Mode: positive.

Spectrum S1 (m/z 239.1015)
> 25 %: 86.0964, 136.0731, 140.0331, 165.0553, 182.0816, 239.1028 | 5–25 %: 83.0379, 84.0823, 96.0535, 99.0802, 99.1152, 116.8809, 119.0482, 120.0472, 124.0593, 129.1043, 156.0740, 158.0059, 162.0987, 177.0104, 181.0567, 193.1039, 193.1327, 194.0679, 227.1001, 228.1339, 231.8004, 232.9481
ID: Fragments with one fitting formula: 140.0331 C6H6NO3+, 99.1152 C7H15+, 99.0802 C6H11O+, 86.0964 C5H12N+. Commonly read as 86.0964 (leucine or isoleucine immonium), though other structures fit. Eluted at 0.8 min.

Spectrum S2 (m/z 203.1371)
> 25 %: 86.0955 [C5H12N+], 203.1370 [C9H19N2O3+ (precursor)] | 5–25 %: 87.1005, 88.0382 [C3H6NO2+], 126.0576, 138.0538, 155.9740, 168.0614, 172.1050, 173.9824, 175.1175, 186.0743, 195.0122 | ≤ 5 %: 93.8647, 132.9587, 138.9595, 140.0038, 144.0627, 157.0910, 158.1180, 177.0055, 194.9936
ID: C9H19N2O3+; most likely C9H18N2O3 as [M+H]+. No structure assigned. A better scan would help confirm this. Eluted at 0.9 min.

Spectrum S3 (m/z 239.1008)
> 25 %: 136.0758 [C8H10NO+], 140.0325 [C6H6NO3+ loss of C5H9NO], 182.0794 [C9H12NO3+ loss of C2H3NO], 239.1009 [C11H15N2O4+ (precursor)] | 5–25 %: 86.0965 [C5H12N+], 101.0604, 109.0989, 118.0722, 122.0249, 123.0433 [C7H7O2+], 132.0092, 132.9571, 139.0734 [C8H11O2+], 152.0659, 165.0484, 167.0686 [C9H11O3+ loss of C2H4N2O], 170.1198, 176.1327, 179.0699 [C10H11O3+ loss of CH4N2O], 180.1180, 181.0556, 193.0885, 196.1009, 198.9856, 202.0731 [C11H10N2O2+•], 219.1106, 223.0975, 224.0562
ID: [M+H]+ of C11H14N2O4; probably Gly-Tyr, NCC(=O)NC(Cc1ccc(O)cc1)C(=O)O or a near isomer. A better scan would help confirm this. Eluted at 0.9 min.
Possible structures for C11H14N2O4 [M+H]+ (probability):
- Gly-Tyr, NCC(=O)NC(Cc1ccc(O)cc1)C(=O)O, p=32%
- something else, p=68%

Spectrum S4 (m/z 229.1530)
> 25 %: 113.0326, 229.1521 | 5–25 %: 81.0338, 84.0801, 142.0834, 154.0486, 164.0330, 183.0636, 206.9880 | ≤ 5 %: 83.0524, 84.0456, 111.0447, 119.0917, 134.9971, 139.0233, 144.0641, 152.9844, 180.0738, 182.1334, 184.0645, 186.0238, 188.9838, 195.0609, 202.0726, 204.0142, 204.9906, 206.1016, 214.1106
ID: Tentative composition C11H21N2O3+. A better scan would help confirm this. Eluted at 0.9 min.

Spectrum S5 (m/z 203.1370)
> 25 %: 86.0953 [C5H12N+], 203.1380 [C9H19N2O3+ (precursor)] | 5–25 %: 87.0963, 126.0561, 138.0532, 168.0564, 173.9860, 186.0762 | ≤ 5 %: 76.0245, 100.0737, 109.0326, 129.1019, 130.0461, 144.0626, 148.0620, 155.9750, 156.0233, 160.0959, 178.0692, 185.0997, 186.1091, 187.0497
ID: C9H19N2O3+; most likely C9H18N2O3 as [M+H]+. No structure assigned. A better scan would help confirm this. Eluted at 0.9 min.

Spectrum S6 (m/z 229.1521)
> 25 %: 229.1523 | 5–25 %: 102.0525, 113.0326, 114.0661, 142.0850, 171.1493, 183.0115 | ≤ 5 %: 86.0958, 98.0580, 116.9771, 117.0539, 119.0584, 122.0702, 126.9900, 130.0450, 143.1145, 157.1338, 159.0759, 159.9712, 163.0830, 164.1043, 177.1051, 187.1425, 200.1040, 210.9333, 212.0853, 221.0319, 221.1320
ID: Tentative composition C11H21N2O3+. A better scan would help confirm this. Eluted at 0.9 min.

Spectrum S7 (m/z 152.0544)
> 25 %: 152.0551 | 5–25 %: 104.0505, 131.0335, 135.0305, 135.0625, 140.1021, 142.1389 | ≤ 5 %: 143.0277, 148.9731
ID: Tentative composition C4H10NO5+. A better scan would help confirm this. Eluted at 0.9 min.

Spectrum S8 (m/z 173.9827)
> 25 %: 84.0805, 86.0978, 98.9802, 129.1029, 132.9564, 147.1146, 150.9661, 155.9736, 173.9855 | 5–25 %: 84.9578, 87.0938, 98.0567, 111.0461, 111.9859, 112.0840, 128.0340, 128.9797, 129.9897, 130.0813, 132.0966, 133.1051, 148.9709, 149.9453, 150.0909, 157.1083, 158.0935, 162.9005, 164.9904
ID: Not annotated. Eluted at 0.9 min.

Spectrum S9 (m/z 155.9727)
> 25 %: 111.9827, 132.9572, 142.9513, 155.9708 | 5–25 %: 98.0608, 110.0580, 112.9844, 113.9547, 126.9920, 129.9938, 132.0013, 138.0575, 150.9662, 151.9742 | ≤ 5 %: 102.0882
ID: Likely inorganic or metal-containing ion. Eluted at 0.9 min.

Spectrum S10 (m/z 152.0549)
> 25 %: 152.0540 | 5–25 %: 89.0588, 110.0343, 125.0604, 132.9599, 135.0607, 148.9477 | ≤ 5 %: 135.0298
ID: Tentative composition C4H10NO5+. Eluted at 1.0 min.

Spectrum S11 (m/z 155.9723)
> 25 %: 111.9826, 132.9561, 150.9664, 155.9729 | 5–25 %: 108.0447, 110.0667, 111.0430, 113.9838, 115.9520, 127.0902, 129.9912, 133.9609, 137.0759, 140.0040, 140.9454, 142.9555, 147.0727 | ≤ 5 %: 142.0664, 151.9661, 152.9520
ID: Likely inorganic or metal-containing ion. Eluted at 1.0 min.

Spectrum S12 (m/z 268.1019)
> 25 %: 136.0602 [C5H6N5+ protonated adenine], 137.0438 [C5H5N4O+], 268.1014 [C10H14N5O4+ (precursor)] | ≤ 5 %: 138.0496
ID: [M+H]+ of C10H13N5O4, probably Adenosine, Nc1ncnc2c1ncn2C1OC(CO)C(O)C1O. Eluted at 1.0 min.
Possible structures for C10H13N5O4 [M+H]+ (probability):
- Adenosine, Nc1ncnc2c1ncn2C1OC(CO)C(O)C1O, p=80%
- something else, p=20%

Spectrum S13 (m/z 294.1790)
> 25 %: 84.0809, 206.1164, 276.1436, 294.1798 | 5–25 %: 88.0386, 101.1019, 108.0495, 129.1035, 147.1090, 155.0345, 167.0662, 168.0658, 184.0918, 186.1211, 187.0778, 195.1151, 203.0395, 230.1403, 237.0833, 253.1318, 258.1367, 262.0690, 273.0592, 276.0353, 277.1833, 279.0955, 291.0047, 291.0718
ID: Tentative composition C15H24N3O3+. A better scan would help confirm this. Eluted at 1.0 min.

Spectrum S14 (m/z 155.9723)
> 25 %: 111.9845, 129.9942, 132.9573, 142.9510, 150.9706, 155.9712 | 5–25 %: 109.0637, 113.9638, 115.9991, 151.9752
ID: Likely inorganic or metal-containing ion. Eluted at 1.0 min.

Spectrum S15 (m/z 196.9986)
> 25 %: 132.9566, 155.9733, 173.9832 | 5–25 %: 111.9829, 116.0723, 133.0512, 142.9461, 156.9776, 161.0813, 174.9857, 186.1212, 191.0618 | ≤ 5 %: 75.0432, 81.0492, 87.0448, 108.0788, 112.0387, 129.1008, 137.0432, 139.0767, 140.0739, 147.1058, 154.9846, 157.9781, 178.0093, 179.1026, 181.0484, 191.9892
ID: Likely inorganic or metal-containing ion. Eluted at 1.0 min.

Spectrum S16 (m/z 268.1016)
> 25 %: 136.0602 [C5H6N5+], 137.0442 [C5H5N4O+], 268.1021 [C10H14N5O4+ (precursor)] | 5–25 %: 138.0458
ID: Tentatively Adenosine, Nc1ncnc2c1ncn2C1OC(CO)C(O)C1O (C10H13N5O4, [M+H]+). Eluted at 1.0 min.
Possible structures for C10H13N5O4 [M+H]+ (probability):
- Adenosine, Nc1ncnc2c1ncn2C1OC(CO)C(O)C1O, p=59%
- NC1(n2cnc3c(=O)[nH]cnc32)OC(CO)CC1O, p=3%
- Nc1nncc2c1ncn2C1OC(CO)C(O)C1O, p=3%
- 2-(6-aminopurin-9-yl)-5-methoxyoxolane-3,4-diol, COC1OC(n2cnc3c(N)ncnc32)C(O)C1O, p=3%
- something else, p=32%

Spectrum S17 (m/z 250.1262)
> 25 %: 136.0596 [C4H10NO4+], 137.0446, 138.0539 [C7H8NO2+], 144.0644 [C6H10NO3+], 168.0613, 186.0744 [C8H12NO4+ loss of C2H8O2], 204.0850 [C8H14NO5+ loss of C2H6O] | 5–25 %: 80.0508, 117.0516, 119.0330 [C4H7O4+], 120.0798 [C8H10N+], 126.0523, 127.0372 [C6H7O3+], 130.0476, 139.0476, 143.0299, 144.0477, 174.0255, 181.0296, 189.0195, 201.1194, 205.0879, 205.1810, 215.1036, 217.1428, 232.1519, 236.0884, 250.1260 [C10H20NO6+ (precursor)]
ID: Tentatively CCOC1OC(CO)C(O)C(O)C1NC(C)=O (C10H19NO6, [M+H]+). Likely class: Organooxygen compounds. Eluted at 1.0 min.
Possible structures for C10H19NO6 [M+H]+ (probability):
- CCOC1OC(CO)C(O)C(O)C1NC(C)=O, p=61%
- COC1OC(CO)C(O)C(OC)C1NC(C)=O, p=4%
- something else, p=35%

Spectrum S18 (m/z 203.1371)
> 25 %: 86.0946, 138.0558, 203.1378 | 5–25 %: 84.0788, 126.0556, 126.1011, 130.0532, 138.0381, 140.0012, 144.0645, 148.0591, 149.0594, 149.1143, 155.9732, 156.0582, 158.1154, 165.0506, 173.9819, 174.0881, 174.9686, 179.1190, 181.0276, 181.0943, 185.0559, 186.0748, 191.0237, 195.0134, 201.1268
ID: Composition C9H19N2O3+; not identified further. A better scan would help confirm this. Eluted at 1.0 min.

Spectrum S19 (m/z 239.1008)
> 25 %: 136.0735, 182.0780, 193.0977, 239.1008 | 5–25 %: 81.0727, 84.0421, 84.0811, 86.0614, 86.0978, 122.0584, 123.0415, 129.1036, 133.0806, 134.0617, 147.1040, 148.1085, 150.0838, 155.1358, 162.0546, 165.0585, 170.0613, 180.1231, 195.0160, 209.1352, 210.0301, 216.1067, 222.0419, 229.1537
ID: Composition C11H15N2O4+; not identified further. Eluted at 1.0 min.

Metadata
Source: Mus musculus
Mass spectrometer: maXis
Study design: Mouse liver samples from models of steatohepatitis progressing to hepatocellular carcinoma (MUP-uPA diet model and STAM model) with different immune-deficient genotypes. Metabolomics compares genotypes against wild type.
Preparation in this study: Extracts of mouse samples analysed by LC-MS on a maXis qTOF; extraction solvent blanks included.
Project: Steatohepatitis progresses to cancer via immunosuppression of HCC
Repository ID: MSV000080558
